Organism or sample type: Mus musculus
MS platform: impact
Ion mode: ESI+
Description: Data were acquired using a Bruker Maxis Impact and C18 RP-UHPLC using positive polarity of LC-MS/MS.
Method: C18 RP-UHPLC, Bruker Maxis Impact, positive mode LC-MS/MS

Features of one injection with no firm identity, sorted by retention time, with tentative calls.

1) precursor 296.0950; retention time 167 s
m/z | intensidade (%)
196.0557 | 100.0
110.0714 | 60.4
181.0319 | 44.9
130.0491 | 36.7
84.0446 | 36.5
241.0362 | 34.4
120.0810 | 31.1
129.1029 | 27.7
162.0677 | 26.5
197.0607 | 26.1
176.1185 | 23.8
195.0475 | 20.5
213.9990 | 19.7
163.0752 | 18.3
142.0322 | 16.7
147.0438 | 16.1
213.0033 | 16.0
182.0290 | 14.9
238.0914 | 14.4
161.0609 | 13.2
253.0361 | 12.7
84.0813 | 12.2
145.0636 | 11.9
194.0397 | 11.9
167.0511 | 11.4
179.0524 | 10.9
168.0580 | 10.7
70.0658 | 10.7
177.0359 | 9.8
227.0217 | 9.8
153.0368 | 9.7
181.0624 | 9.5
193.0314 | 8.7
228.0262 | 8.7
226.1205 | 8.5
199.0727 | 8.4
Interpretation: Neutral losses: C5H7NO3 to 167.0511. Fragments with one fitting formula: 120.0810 C8H10N+, 84.0813 C5H10N+, 84.0446 C4H6NO+, 70.0658 C4H8N+. Often a marker: 120.0810 (phenylalanine immonium), 84.0446 (glutamate or glutamine fragment); isomers are possible. Formula: undetermined. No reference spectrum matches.

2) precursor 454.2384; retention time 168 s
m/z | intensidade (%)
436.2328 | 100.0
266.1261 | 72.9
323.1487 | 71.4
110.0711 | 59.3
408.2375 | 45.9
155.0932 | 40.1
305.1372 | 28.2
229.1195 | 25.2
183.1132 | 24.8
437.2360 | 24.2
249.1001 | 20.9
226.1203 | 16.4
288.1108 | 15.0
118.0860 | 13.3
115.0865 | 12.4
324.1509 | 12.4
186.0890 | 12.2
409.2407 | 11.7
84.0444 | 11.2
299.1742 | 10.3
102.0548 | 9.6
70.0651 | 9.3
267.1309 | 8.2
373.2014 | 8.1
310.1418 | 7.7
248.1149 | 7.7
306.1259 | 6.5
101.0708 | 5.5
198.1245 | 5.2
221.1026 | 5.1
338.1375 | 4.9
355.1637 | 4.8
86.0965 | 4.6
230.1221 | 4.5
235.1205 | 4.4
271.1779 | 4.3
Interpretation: Fragments with one fitting formula: 118.0860 C5H12NO2+, 115.0865 C5H11N2O+, 102.0548 C4H8NO2+, 101.0708 C4H9N2O+, 84.0444 C4H6NO+, 70.0651 C4H8N+. Formula: undetermined. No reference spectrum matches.

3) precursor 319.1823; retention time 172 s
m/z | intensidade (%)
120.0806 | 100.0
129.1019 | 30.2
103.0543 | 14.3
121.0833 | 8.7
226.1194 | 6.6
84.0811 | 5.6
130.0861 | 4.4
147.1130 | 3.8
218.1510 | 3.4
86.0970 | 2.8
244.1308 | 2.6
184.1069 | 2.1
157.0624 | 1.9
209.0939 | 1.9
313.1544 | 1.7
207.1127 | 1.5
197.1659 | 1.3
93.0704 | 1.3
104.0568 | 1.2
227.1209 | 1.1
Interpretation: Fragments with one fitting formula: 120.0806 C8H10N+, 103.0543 C8H7+, 84.0811 C5H10N+. Often a marker: 120.0806 (phenylalanine immonium); isomers are possible. Formula: undetermined. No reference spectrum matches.

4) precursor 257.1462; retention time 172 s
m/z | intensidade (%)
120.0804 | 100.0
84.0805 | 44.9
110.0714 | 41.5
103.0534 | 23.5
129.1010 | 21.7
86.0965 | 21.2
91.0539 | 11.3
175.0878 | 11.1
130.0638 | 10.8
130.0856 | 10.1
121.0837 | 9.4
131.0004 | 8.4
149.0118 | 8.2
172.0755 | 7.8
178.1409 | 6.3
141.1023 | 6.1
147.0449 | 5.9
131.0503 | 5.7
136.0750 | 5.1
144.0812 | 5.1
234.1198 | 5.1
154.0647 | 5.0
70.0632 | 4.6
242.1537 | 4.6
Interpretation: Fragments with one fitting formula: 86.0965 C5H12N+, 84.0805 C5H10N+. Often a marker: 86.0965 (leucine or isoleucine immonium), 84.0805 (lysine or pipecolate immonium); isomers are possible. Formula: undetermined. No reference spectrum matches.

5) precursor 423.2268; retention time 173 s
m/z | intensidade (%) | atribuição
136.0757 | 100.0 | C8H10NO+
181.0976 | 20.5 | C9H13N2O2+
242.1510 | 14.9 | 
137.0788 | 9.1 | 
243.1358 | 7.9 | C16H19O2+ (C4H12N4O4 lost)
197.1294 | 7.1 | C10H17N2O2+
132.1017 | 6.1 | C6H14NO2+
147.0440 | 6.1 | C9H7O2+
119.0492 | 5.7 | C8H7O+
202.0875 | 4.6 | 
292.1306 | 3.4 | 
258.0778 | 3.2 | 
91.0544 | 2.8 | 
275.1037 | 2.2 | 
164.0718 | 2.1 | 
182.1014 | 2.0 | 
86.0966 | 1.9 | 
84.0443 | 1.7 | 
101.0706 | 1.6 | 
260.1615 | 1.5 | 
196.1449 | 1.4 | 
198.1313 | 1.1 | 
83.0601 | 1.0 | 
Interpretation: Tentatively Tyr-Gln-Leu, CC(C)CC(NC(=O)C(CCC(N)=O)NC(=O)C(N)Cc1ccc(O)cc1)C(=O)O or a related isomer (C20H30N4O6, [M+H]+). A better scan would help confirm this. Estimated probability 0.51.
Structure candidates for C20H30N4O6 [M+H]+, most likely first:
- Tyr-Gln-Leu, CC(C)CC(NC(=O)C(CCC(N)=O)NC(=O)C(N)Cc1ccc(O)cc1)C(=O)O, p=28%
- Tyr-Gln-Ile, CCC(C)C(NC(=O)C(CCC(N)=O)NC(=O)C(N)Cc1ccc(O)cc1)C(=O)O, p=9%
- something else, p=63%

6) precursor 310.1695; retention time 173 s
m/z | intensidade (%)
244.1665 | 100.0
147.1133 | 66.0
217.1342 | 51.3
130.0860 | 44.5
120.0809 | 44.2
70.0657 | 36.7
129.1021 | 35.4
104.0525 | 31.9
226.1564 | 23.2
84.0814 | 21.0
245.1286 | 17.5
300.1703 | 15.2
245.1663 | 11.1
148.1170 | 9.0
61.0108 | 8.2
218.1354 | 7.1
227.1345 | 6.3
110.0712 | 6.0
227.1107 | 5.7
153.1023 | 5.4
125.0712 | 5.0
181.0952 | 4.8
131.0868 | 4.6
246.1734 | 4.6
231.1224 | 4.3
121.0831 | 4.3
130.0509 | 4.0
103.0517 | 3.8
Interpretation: Fragments with one fitting formula: 120.0809 C8H10N+, 84.0814 C5H10N+, 70.0657 C4H8N+. Often a marker: 120.0809 (phenylalanine immonium), 84.0814 (lysine or pipecolate immonium), 70.0657 (proline immonium); isomers are possible. Formula: undetermined. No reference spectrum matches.

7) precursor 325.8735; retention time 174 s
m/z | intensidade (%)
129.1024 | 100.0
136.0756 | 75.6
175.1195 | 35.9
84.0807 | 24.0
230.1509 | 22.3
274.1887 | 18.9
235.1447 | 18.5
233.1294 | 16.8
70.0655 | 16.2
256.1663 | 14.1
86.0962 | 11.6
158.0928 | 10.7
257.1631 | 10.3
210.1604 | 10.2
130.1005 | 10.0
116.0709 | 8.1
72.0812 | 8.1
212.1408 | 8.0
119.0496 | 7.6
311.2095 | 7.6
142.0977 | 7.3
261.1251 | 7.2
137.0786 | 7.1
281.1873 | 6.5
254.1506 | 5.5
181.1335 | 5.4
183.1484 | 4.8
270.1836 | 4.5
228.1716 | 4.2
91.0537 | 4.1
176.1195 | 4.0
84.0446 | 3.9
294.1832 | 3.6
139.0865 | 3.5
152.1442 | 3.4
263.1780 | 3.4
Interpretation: Fragments with one fitting formula: 116.0709 C5H10NO2+, 86.0962 C5H12N+, 84.0807 C5H10N+, 72.0812 C4H10N+, 70.0655 C4H8N+. Often a marker: 84.0807 (lysine or pipecolate immonium), 70.0655 (proline immonium); isomers are possible. Formula: undetermined. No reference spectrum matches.

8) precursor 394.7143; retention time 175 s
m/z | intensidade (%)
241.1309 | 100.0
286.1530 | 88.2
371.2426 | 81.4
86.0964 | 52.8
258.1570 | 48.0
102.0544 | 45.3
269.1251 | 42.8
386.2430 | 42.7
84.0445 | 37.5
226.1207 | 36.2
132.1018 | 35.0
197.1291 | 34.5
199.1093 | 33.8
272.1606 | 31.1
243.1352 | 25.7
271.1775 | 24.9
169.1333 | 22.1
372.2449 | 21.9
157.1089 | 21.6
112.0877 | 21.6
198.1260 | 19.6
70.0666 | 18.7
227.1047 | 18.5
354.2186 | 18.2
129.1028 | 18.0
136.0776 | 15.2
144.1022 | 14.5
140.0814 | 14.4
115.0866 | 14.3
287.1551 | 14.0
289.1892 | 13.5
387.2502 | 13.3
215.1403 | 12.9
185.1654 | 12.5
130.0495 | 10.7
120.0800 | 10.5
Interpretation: Fragments with one fitting formula: 130.0495 C5H8NO3+, 115.0866 C5H11N2O+, 102.0544 C4H8NO2+, 86.0964 C5H12N+, 84.0445 C4H6NO+. Often a marker: 86.0964 (leucine or isoleucine immonium), 84.0445 (glutamate or glutamine fragment); isomers are possible. Formula: undetermined. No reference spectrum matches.

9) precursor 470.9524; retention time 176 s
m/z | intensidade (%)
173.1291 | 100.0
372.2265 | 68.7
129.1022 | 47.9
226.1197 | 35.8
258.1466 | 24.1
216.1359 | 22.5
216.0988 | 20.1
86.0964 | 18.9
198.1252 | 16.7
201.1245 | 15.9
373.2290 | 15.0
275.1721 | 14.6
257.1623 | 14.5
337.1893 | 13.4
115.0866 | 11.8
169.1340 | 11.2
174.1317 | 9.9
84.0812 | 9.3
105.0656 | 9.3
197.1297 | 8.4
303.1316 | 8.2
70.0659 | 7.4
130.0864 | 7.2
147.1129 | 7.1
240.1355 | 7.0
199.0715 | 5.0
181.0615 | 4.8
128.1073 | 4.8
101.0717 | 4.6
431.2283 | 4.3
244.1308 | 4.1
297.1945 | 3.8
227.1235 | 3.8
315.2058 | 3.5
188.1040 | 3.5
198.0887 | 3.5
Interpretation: Fragments with one fitting formula: 115.0866 C5H11N2O+, 86.0964 C5H12N+, 84.0812 C5H10N+, 70.0659 C4H8N+. Often a marker: 86.0964 (leucine or isoleucine immonium); isomers are possible. Formula: undetermined. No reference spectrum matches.

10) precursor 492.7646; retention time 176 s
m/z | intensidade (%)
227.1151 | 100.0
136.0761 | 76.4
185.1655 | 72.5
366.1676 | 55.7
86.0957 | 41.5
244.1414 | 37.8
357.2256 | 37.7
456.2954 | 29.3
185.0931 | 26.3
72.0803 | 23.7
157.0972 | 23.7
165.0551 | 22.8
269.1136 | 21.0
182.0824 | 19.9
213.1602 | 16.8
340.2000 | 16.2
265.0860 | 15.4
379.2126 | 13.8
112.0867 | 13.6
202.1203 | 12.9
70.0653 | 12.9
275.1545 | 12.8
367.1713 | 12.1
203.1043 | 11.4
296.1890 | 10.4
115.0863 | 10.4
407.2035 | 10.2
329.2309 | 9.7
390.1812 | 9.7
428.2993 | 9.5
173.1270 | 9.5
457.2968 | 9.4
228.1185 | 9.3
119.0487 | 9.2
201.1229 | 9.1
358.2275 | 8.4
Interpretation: Fragments with one fitting formula: 115.0863 C5H11N2O+, 86.0957 C5H12N+, 72.0803 C4H10N+, 70.0653 C4H8N+. Often a marker: 86.0957 (leucine or isoleucine immonium); isomers are possible. Formula: undetermined. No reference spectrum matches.

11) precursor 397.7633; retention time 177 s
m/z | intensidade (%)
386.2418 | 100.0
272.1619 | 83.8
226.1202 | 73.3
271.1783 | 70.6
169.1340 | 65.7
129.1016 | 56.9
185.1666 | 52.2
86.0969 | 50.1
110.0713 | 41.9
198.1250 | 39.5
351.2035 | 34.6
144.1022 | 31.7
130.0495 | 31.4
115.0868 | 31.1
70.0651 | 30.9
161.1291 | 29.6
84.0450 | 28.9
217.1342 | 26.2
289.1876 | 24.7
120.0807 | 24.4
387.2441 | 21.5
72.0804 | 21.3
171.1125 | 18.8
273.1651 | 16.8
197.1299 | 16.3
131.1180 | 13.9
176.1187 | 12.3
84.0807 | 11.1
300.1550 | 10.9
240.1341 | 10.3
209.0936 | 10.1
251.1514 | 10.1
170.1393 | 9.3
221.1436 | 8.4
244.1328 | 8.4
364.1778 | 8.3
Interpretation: Fragments with one fitting formula: 130.0495 C5H8NO3+, 120.0807 C8H10N+, 115.0868 C5H11N2O+, 86.0969 C5H12N+, 84.0807 C5H10N+, 84.0450 C4H6NO+, 72.0804 C4H10N+, 70.0651 C4H8N+. Often a marker: 120.0807 (phenylalanine immonium), 86.0969 (leucine or isoleucine immonium), 84.0450 (glutamate or glutamine fragment); isomers are possible. Formula: undetermined. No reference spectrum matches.

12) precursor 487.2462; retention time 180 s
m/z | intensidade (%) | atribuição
136.0758 | 100.0 | C8H10NO+
181.0979 | 14.2 | C9H13N2O2+
292.1308 | 12.1 | 
226.1193 | 11.8 | 
407.1951 | 11.6 | 
147.0444 | 11.3 | C9H7O2+
129.1019 | 11.2 | C6H13N2O+
390.1692 | 10.9 | 
137.0790 | 9.7 | 
119.0489 | 8.5 | C8H7O+
240.1357 | 7.9 | 
293.1155 | 7.1 | 
182.0822 | 6.0 | 
404.2318 | 5.6 | 
239.1517 | 5.2 | C16H19N2+
198.1248 | 5.1 | 
165.0547 | 4.9 | C9H9O3+
120.0805 | 4.9 | C8H10N+
115.0863 | 4.6 | C5H11N2O+
91.0541 | 4.0 | 
369.1963 | 3.7 | 
247.1084 | 3.6 | 
387.2076 | 3.3 | 
70.0653 | 3.3 | 
235.1204 | 3.3 | 
245.1296 | 3.2 | 
408.1985 | 3.1 | 
310.1407 | 3.1 | 
304.1676 | 3.1 | 
258.1619 | 2.9 | 
110.0705 | 2.9 | 
391.1710 | 2.9 | 
84.0808 | 2.8 | 
101.0704 | 2.7 | 
275.1035 | 2.5 | 
222.1241 | 2.4 | 
Interpretation: Tentative composition C20H35N6O8+. The call may need more than this one scan. Estimated probability 0.62.

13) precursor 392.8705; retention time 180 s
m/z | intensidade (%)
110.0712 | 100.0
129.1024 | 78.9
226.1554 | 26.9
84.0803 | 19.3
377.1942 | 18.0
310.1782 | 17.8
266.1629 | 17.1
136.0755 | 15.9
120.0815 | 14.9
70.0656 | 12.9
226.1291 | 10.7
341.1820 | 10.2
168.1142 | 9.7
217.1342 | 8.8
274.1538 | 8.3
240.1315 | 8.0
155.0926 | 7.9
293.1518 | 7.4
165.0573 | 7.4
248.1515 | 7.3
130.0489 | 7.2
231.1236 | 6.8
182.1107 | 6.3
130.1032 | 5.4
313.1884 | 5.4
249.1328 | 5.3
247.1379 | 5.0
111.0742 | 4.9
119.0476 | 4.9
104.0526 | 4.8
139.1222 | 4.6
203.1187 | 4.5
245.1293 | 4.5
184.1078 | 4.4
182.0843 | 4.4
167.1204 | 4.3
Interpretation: Fragments with one fitting formula: 84.0803 C5H10N+, 70.0656 C4H8N+. Often a marker: 84.0803 (lysine or pipecolate immonium); isomers are possible. Formula: undetermined. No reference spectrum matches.

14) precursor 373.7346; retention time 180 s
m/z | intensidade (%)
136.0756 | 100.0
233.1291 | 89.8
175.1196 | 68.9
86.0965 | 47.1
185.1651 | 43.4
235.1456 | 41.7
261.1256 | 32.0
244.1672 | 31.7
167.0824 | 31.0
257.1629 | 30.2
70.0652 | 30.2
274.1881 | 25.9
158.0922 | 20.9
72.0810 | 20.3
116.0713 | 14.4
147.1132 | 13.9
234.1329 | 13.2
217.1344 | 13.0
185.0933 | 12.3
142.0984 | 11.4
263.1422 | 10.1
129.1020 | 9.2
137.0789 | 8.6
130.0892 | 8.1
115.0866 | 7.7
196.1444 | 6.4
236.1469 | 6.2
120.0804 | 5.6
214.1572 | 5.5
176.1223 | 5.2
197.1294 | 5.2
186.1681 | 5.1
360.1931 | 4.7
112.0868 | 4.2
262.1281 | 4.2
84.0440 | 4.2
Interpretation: Fragments with one fitting formula: 120.0804 C8H10N+, 116.0713 C5H10NO2+, 115.0866 C5H11N2O+, 86.0965 C5H12N+, 72.0810 C4H10N+, 70.0652 C4H8N+. Often a marker: 86.0965 (leucine or isoleucine immonium), 70.0652 (proline immonium); isomers are possible. Formula: undetermined. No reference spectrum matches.

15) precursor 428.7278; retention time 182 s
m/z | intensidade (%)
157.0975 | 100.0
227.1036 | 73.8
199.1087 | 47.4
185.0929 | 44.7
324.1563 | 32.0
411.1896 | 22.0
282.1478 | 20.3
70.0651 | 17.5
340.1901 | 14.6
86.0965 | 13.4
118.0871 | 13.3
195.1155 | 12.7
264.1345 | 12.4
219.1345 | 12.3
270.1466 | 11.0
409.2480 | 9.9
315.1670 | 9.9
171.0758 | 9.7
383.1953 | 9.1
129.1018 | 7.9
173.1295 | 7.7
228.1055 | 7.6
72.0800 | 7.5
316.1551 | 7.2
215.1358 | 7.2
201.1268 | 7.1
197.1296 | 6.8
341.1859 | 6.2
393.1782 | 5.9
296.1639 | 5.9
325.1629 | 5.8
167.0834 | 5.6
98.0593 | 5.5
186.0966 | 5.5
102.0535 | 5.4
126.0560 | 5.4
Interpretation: Fragments with one fitting formula: 126.0560 C6H8NO2+, 118.0871 C5H12NO2+, 102.0535 C4H8NO2+, 86.0965 C5H12N+, 72.0800 C4H10N+, 70.0651 C4H8N+. Often a marker: 70.0651 (proline immonium); isomers are possible. Formula: undetermined. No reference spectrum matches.
